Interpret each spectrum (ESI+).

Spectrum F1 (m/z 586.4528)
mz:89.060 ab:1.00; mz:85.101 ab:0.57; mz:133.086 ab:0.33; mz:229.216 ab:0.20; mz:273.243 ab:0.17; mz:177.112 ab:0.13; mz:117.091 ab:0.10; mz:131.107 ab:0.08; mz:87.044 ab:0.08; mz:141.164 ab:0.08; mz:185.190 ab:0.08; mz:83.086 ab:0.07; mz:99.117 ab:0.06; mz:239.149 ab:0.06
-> Fragment formulas: 89.060 C4H9O2+, 85.101 C6H13+. [M+NH4]+ of C29H60O10; a weak lead is CCCCCCCCCCCOCCOCCOCCOCCOCCOCCOCCOCCOCCO or something close to it. Class: Organooxygen compounds. Confidence 0.51. Observed at 634 s.

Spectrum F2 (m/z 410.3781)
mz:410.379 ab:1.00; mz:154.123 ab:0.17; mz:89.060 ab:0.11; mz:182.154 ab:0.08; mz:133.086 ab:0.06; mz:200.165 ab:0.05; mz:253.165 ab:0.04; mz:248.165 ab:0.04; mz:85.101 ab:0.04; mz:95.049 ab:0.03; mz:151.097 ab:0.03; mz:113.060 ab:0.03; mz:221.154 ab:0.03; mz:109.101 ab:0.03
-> Low-mass fragments fit 154.123 C9H16NO+, 133.086 C6H13O3+, 95.049 C6H7O+, 89.060 C4H9O2+, 85.101 C6H13+. Possible markers: 133.086 (polyethylene glycol unit), 89.060 (polyethylene glycol unit). Observed at 636 s.

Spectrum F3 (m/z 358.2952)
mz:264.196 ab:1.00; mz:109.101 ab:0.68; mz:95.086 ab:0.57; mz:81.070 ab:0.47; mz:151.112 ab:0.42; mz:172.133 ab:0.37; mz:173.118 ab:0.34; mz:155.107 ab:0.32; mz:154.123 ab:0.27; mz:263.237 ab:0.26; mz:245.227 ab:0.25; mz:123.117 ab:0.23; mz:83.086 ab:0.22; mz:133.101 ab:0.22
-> Tentative composition C20H40NO4+. This scan alone may not settle the call. Confidence 0.74. Observed at 636 s.

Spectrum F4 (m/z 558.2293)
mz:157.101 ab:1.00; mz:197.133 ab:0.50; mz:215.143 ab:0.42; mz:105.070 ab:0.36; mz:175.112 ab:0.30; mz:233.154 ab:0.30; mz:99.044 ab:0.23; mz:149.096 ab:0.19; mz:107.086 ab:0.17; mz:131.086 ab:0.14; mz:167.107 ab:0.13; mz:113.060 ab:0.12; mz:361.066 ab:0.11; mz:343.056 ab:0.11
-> Low-mass fragments fit 157.101 C12H13+, 149.096 C10H13O+, 107.086 C8H11+, 105.070 C8H9+, 99.044 C5H7O2+. Candidate ion formulas, none certain: C24H36N3O12+, score 0.21. Observed at 637 s.

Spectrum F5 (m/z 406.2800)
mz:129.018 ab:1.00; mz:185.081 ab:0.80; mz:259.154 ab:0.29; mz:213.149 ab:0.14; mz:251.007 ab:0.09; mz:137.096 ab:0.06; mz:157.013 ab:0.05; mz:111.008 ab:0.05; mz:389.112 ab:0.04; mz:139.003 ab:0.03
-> Peaks explained: 259.154 C13H23O5+, 213.149 C12H21O3+, 185.081 C9H13O4+, 157.013 C6H5O5+, 137.096 C9H13O+, 129.018 C5H5O4+. [M+NH4]+ of C20H36O7; a weak lead is CCCCCCOC(=O)C(O)(CC(=O)OCCCC)CC(=O)OCCCC or something close to it. Class: Carboxylic acids and derivatives. Confidence 0.53. Observed at 637 s.
Candidates for C20H36O7 [M+NH4]+, with the chance of each: CCCCCCOC(=O)C(O)(CC(=O)OCCCC)CC(=O)OCCCC, p=25%; CCCCCCOC(=O)CC(O)(CC(=O)OCCCC)C(=O)OCCCC (in silico), p=10%; other, p=65%

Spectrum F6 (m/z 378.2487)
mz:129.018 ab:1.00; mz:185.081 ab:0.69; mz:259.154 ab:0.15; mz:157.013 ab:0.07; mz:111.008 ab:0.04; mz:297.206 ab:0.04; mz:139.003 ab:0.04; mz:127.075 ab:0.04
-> [M+NH4]+ of C18H32O7; best candidate, uncertain: Tributyl citrate, CCCCOC(=O)CC(O)(CC(=O)OCCCC)C(=O)OCCCC. Class: Carboxylic acids and derivatives. Confidence 0.59. Observed at 638 s.
Candidates for C18H32O7 [M+NH4]+, with the chance of each: Tributyl citrate, CCCCOC(=O)CC(O)(CC(=O)OCCCC)C(=O)OCCCC, p=59%; tris(2-methylpropyl) 2-hydroxypropane-1,2,3-tricarboxylate, CC(C)COC(=O)CC(O)(CC(=O)OCC(C)C)C(=O)OCC(C)C, p=10%; CCCCOC(=O)CC(O)(CC(=O)OCC(C)C)C(=O)OCC(C)C, p=4%; other, p=27%

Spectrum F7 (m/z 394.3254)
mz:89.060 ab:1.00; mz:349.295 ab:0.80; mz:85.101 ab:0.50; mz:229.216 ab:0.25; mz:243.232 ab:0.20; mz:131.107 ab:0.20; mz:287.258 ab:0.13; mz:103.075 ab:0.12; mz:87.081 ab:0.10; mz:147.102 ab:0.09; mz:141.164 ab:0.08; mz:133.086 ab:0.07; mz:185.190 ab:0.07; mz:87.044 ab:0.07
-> Low-mass fragments fit 131.107 C7H15O2+, 103.075 C5H11O2+, 89.060 C4H9O2+, 87.081 C5H11O+, 85.101 C6H13+. Possible markers: 89.060 (polyethylene glycol unit). Observed at 641 s.

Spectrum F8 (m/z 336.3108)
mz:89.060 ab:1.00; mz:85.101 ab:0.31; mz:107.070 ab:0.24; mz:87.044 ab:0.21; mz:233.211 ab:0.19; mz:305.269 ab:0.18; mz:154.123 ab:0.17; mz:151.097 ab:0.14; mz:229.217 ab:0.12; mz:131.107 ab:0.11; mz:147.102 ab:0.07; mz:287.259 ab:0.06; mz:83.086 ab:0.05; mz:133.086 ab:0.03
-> Losses from the precursor: CH5N to 305.269. Ion C18H42NO4+, likely [M+NH4]+ of C18H38O4; structure open. Confidence 0.89. Observed at 641 s.

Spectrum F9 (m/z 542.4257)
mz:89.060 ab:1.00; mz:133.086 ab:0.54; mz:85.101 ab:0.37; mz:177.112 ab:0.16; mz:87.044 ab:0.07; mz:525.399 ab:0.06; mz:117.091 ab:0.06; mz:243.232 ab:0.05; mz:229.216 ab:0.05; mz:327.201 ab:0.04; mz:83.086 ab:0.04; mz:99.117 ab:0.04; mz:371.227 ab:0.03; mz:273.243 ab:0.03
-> Main product ions: 133.086 C6H13O3+, 89.060 C4H9O2+. [M+NH4]+ of C27H56O9; a weak lead is CCCCCCCCCCCOCCOCCOCCOCCOCCOCCOCCOCCO or something close to it. Class: Organooxygen compounds. Confidence 0.50. Observed at 642 s.

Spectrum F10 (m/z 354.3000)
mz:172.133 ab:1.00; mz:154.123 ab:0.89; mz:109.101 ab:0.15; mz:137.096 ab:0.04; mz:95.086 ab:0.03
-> Assigned ions: 172.133 C9H18NO2+, 154.123 C9H16NO+, 137.096 C9H13O+, 109.101 C8H13+. [M+H]+ of C21H39NO3; a weak lead is 2-[1-[(dodecanoylamino)methyl]cyclohexyl]acetic acid, CCCCCCCCCCCC(=O)NCC1(CC(=O)O)CCCCC1 or something close to it. Confidence 0.50. Observed at 642 s.
Candidates for C21H39NO3 [M+H]+, with the chance of each: 2-[1-[(dodecanoylamino)methyl]cyclohexyl]acetic acid, CCCCCCCCCCCC(=O)NCC1(CC(=O)O)CCCCC1, p=50%; other, p=50%

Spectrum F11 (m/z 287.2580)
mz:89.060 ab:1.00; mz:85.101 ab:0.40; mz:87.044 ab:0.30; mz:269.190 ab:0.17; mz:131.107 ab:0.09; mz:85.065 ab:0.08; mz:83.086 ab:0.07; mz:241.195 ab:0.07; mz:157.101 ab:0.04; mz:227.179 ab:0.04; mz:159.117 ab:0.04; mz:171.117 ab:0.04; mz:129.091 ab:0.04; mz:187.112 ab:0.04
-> Ion C17H35O3+, likely [M+H]+ of C17H34O3; structure open. Confidence 0.86. Observed at 642 s.

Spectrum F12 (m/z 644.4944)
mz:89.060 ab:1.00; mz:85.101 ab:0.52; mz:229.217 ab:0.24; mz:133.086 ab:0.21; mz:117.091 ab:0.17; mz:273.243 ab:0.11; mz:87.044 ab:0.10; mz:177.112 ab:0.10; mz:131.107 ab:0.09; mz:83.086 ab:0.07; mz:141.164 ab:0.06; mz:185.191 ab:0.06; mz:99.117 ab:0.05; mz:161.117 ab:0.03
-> Fragments: 273.243 C16H33O3+, 229.217 C14H29O2+, 133.086 C6H13O3+, 117.091 C6H13O2+, 89.060 C4H9O2+, 85.101 C6H13+. [M+NH4]+ of C32H66O11; a weak lead is CCCCCCCCCCCCOCCOCCOCCOCCOCCOCCOCCOCCOCCOCCO or something close to it. Class: Organooxygen compounds. Confidence 0.52. Observed at 643 s.

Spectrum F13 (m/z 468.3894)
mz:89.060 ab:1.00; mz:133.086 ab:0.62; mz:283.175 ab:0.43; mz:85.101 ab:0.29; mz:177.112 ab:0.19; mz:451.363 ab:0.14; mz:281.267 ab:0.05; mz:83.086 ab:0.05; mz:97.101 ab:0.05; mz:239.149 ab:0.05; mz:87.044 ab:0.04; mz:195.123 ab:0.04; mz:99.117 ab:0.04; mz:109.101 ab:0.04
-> Losses from the precursor: NH3 to 451.363. Ion C24H54NO7+, likely [M+NH4]+ of C24H50O7; structure open. Class: Organooxygen compounds. Confidence 0.81. Observed at 643 s.
Candidates for C24H50O7 [M+NH4]+, with the chance of each: Hexaethylene glycol monododecyl ether, CCCCCCCCCCCCOCCOCCOCCOCCOCCOCCO, p=38%; CCCCCCCCCCC(C)OCCOCCOCCOCCOCCOCCO (in silico), p=5%; other, p=57%

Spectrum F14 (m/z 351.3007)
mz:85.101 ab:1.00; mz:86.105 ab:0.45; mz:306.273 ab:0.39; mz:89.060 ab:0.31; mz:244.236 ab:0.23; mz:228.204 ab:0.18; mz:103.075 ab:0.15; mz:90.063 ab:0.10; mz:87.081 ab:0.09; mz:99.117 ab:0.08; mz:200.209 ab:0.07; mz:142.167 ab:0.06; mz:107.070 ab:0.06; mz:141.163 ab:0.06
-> Low-mass fragments fit 103.075 C5H11O2+, 99.117 C7H15+, 89.060 C4H9O2+, 87.081 C5H11O+, 85.101 C6H13+. Possible markers: 89.060 (polyethylene glycol unit). Observed at 643 s.

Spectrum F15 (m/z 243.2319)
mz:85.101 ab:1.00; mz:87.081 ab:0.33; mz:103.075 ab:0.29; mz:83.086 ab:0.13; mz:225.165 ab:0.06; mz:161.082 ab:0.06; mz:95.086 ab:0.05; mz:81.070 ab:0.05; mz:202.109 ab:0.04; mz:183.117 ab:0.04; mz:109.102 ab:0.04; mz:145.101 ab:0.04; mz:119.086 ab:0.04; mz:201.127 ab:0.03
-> Ion C15H31O2+, likely [M+H]+ of C15H30O2; structure open. Confidence 0.74. Observed at 644 s.

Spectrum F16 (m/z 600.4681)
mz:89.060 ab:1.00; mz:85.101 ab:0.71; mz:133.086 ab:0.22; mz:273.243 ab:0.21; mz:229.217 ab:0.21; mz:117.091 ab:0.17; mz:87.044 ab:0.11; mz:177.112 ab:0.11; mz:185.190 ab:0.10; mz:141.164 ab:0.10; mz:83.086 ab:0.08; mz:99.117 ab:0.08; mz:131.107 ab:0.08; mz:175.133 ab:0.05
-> Fragment formulas: 89.060 C4H9O2+, 85.101 C6H13+. Likely Polidocanol, CCCCCCCCCCCCOCCOCCOCCOCCOCCOCCOCCOCCOCCO or a close isomer (C30H62O10, [M+NH4]+). Class: Organooxygen compounds. Confidence 0.86. Observed at 645 s.

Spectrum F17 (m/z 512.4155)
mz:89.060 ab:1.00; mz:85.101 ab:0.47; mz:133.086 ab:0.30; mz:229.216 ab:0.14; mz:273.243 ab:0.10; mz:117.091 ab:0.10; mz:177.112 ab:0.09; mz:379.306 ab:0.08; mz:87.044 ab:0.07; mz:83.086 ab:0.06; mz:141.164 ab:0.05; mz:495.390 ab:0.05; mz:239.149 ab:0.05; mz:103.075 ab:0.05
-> Fragments: 229.216 C14H29O2+, 133.086 C6H13O3+, 89.060 C4H9O2+, 85.101 C6H13+. [M+NH4]+ of C26H54O8; a weak lead is Dodecylheptaglycol, CCCCCCCCCCCCOCCOCCOCCOCCOCCOCCOCCO or something close to it. Class: Organooxygen compounds. Confidence 0.51. Observed at 645 s.

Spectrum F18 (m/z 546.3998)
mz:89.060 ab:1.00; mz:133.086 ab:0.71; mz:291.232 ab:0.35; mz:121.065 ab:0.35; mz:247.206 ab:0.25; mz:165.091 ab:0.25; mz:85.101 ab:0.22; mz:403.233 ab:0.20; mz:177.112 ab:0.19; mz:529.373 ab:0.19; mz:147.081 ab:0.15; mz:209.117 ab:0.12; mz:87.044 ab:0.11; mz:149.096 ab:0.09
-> Losses from the precursor: NH3 to 529.373. Fragment formulas: 291.232 C19H31O2+, 247.206 C17H27O+, 165.091 C10H13O2+, 121.065 C8H9O+. [M+NH4]+ of C29H52O8; a weak lead is CCCCCCCCCc1ccc(OCCOCCOCCOCCOCCOCCOCCO)cc1 or something close to it. Class: Benzene and substituted derivatives. Confidence 0.52. Observed at 646 s.
Candidates for C29H52O8 [M+NH4]+, with the chance of each: CCCCCCCCCc1ccc(OCCOCCOCCOCCOCCOCCOCCO)cc1, p=22%; CCCCCCC(C)(C)c1ccc(OCCOCCOCCOCCOCCOCCOCCO)cc1, p=18%; other, p=60%

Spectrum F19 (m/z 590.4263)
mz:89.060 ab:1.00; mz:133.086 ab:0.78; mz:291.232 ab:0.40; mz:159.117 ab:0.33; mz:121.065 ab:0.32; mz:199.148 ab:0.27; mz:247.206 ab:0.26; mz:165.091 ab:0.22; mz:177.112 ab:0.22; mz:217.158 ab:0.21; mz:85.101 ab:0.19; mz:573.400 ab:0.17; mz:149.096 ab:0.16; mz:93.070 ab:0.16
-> Losses from the precursor: NH3 to 573.400. Fragment formulas: 291.232 C19H31O2+, 159.117 C12H15+. [M+NH4]+ of C31H56O9; a weak lead is CCCCCCCCCc1ccc(OCCOCCOCCOCCOCCOCCOCCOCCO)cc1 or something close to it. Class: Phenol ethers. Confidence 0.51. Observed at 647 s.
Candidates for C31H56O9 [M+NH4]+, with the chance of each: CCCCCCCCCc1ccc(OCCOCCOCCOCCOCCOCCOCCOCCO)cc1, p=30%; CCCCCCC(C)(C)c1ccc(OCCOCCOCCOCCOCCOCCOCCOCCO)cc1, p=20%; other, p=50%

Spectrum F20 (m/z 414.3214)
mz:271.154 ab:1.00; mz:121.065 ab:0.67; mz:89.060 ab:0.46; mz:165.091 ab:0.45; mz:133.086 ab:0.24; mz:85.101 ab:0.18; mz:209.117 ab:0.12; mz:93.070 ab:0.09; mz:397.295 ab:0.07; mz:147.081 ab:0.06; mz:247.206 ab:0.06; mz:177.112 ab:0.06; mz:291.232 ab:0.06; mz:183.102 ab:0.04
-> Ion C23H44NO5+, likely [M+NH4]+ of C23H40O5; structure open. Confidence 1.00. Observed at 647 s.
Candidates for C23H40O5 [M+NH4]+, with the chance of each: CCCCCCC(C)(C)c1ccc(OCCOCCOCCOCCO)cc1, p=30%; other, p=70%

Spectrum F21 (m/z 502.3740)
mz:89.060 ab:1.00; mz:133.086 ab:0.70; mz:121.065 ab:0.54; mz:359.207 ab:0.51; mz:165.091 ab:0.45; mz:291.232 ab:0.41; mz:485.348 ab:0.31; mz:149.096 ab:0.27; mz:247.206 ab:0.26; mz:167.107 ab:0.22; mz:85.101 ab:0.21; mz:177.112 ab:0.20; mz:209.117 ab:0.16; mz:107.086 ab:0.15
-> Losses from the precursor: NH3 to 485.348. [M+NH4]+ of C27H48O7; a weak lead is CCCCCCCCCc1ccc(OCCOCCOCCOCCOCCOCCO)cc1 or something close to it. Class: Benzene and substituted derivatives. Confidence 0.51. Observed at 648 s.
Candidates for C27H48O7 [M+NH4]+, with the chance of each: CCCCCCC(C)(C)c1ccc(OCCOCCOCCOCCOCCOCCO)cc1, p=21%; CCCCCCCCCc1ccc(OCCOCCOCCOCCOCCOCCO)cc1, p=14%; other, p=65%

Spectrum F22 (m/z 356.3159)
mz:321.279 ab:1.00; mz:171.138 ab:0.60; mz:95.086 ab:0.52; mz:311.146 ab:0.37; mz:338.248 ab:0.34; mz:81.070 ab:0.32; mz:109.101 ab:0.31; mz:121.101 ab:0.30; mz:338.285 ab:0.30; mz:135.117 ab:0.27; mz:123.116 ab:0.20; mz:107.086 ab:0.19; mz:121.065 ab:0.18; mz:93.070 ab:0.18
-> Losses from the precursor: H2O + NH3 to 321.279. Ion C21H42NO3+, likely [M+NH4]+ of C21H38O3; structure open. Confidence 0.86. Observed at 648 s.

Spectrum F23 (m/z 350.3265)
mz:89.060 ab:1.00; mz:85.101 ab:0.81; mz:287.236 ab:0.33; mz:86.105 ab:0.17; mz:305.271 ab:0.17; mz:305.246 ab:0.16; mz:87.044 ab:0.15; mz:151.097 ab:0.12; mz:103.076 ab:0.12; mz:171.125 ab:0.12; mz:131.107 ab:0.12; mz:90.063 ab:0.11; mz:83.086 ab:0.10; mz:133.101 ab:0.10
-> Ion C19H44NO4+, likely [M+NH4]+ of C19H40O4; structure open. Confidence 0.88. Observed at 648 s.

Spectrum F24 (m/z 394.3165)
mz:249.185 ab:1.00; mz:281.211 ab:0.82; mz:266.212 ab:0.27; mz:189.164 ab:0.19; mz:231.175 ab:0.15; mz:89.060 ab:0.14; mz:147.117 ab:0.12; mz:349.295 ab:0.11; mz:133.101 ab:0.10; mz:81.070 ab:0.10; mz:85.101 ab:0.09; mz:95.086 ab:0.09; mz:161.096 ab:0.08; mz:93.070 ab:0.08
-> Losses from the precursor: CH3NO to 349.295. Ion C20H44NO6+, likely [M+NH4]+ of C20H40O6; structure open. Class: Fatty Acyls. This scan alone may not settle the call. Confidence 0.89. Observed at 649 s.
Candidates for C20H40O6 [M+NH4]+, with the chance of each: 2-[2-[2-(2-hydroxyethoxy)ethoxy]ethoxy]ethyl dodecanoate, CCCCCCCCCCCC(=O)OCCOCCOCCOCCO, p=22%; other, p=78%

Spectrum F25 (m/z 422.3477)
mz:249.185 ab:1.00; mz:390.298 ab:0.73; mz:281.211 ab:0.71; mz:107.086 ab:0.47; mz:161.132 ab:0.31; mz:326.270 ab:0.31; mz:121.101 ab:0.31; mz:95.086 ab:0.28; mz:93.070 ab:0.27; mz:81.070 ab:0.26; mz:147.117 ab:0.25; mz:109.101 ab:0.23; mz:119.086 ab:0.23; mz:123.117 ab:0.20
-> Tentative composition C22H48NO6+. This scan alone may not settle the call. Confidence 0.77. Observed at 649 s.

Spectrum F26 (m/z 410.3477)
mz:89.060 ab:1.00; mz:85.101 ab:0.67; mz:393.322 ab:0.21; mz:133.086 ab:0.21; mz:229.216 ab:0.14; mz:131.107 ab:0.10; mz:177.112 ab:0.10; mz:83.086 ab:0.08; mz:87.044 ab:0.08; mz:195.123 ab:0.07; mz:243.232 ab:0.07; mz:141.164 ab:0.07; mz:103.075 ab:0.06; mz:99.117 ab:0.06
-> Losses from the precursor: NH3 to 393.322. [M+NH4]+ of C21H44O6; a weak lead is 2-[2-[2-[2-(2-undecoxyethoxy)ethoxy]ethoxy]ethoxy]ethanol, CCCCCCCCCCCOCCOCCOCCOCCOCCO or something close to it. Class: Organooxygen compounds. Confidence 0.51. Observed at 650 s.

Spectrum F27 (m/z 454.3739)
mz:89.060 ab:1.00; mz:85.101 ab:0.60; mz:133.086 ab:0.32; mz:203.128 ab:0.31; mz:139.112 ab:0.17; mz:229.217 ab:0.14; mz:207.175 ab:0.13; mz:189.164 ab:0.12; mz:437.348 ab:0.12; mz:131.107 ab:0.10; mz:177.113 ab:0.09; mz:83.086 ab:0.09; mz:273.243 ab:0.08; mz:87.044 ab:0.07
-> Losses from the precursor: NH3 to 437.348. [M+NH4]+ of C23H48O7; a weak lead is CCCCCCCCCCCOCCOCCOCCOCCOCCOCCO or something close to it. Class: Organooxygen compounds. Confidence 0.51. Observed at 650 s.

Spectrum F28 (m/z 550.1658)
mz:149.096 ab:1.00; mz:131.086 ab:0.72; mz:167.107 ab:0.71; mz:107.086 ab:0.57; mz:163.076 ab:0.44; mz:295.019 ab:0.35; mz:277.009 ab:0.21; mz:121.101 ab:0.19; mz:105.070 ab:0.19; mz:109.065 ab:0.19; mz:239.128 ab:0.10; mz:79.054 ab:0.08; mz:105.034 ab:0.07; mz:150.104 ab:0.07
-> Low-mass fragments fit 167.107 C10H15O2+, 149.096 C10H13O+, 131.086 C10H11+, 121.101 C9H13+, 107.086 C8H11+. Observed at 650 s.

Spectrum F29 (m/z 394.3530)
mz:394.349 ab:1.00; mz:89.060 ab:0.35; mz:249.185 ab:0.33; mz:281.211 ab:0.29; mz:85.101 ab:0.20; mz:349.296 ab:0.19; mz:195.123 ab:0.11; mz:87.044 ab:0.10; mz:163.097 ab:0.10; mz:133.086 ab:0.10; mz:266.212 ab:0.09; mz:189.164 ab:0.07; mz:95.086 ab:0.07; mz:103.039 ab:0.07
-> Losses from the precursor: C2H7N to 349.296. Low-mass fragments fit 163.097 C7H15O4+, 133.086 C6H13O3+, 89.060 C4H9O2+, 87.044 C4H7O2+, 85.101 C6H13+. Possible markers: 133.086 (polyethylene glycol unit), 89.060 (polyethylene glycol unit). Observed at 651 s.

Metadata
Source given for the study: environmental samples
MS platform: Q Exactive
Preparation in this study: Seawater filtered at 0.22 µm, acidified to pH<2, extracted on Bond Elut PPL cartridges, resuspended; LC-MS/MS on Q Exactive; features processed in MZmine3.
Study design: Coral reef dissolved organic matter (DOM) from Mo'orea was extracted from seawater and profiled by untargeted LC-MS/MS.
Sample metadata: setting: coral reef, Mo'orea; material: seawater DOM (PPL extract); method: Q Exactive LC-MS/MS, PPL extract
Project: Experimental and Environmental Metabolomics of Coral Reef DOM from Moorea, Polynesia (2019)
